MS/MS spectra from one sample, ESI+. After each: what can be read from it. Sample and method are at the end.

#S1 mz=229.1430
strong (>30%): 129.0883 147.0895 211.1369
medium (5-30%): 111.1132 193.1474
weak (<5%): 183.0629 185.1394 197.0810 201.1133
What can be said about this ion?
Tentative composition C12H21O4+. This scan alone may not settle the call. Some main peaks are unassigned, so the spectrum may be mixed. RT 414 s.

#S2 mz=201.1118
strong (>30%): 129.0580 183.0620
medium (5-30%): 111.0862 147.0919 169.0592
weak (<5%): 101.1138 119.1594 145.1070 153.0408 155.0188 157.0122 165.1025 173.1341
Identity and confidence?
Tentative composition C10H17O4+. This scan alone may not settle the call. Some main peaks are unassigned, so the spectrum may be mixed. RT 414 s.

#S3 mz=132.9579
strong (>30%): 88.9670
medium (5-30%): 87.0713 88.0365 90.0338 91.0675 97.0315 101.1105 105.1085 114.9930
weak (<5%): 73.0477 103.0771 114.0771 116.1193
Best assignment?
Reads as inorganic or metal-containing ion. This scan alone may not settle the call. (p = 0.77). RT 414 s.

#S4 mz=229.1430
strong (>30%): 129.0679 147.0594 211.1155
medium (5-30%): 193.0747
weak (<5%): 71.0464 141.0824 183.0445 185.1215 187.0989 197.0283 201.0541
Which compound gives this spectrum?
The ion is C12H21O4+. This scan alone may not settle the call. Some main peaks are unassigned, so the spectrum may be mixed. RT 415 s.

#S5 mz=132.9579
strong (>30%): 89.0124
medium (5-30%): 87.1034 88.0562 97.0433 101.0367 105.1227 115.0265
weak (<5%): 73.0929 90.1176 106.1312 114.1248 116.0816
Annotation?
Reads as inorganic or metal-containing ion. This scan alone may not settle the call. (p = 0.75). RT 416 s.

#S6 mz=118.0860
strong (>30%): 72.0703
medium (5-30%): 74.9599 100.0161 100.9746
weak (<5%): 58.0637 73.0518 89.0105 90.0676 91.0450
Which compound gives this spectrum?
Tentative composition C5H12NO2+. Some main peaks are unassigned, so the spectrum may be mixed. RT 416 s.

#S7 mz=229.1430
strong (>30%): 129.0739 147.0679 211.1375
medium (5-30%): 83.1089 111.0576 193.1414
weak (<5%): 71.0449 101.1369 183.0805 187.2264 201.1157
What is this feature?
Tentative composition C12H21O4+. This scan alone may not settle the call. Some main peaks are unassigned, so the spectrum may be mixed. RT 416 s.

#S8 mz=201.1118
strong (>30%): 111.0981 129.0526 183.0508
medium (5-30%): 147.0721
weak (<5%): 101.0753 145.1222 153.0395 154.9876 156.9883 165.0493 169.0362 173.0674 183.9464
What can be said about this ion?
Tentative composition C10H17O4+. This scan alone may not settle the call. Some main peaks are unassigned, so the spectrum may be mixed. RT 417 s.

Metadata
Sample origin: Homo sapiens
MS platform: LTQ Orbitrap Velos (Thermo Scientific)
Study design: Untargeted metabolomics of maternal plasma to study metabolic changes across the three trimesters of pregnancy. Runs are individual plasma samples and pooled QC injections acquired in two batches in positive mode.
Material: maternal plasma
Project: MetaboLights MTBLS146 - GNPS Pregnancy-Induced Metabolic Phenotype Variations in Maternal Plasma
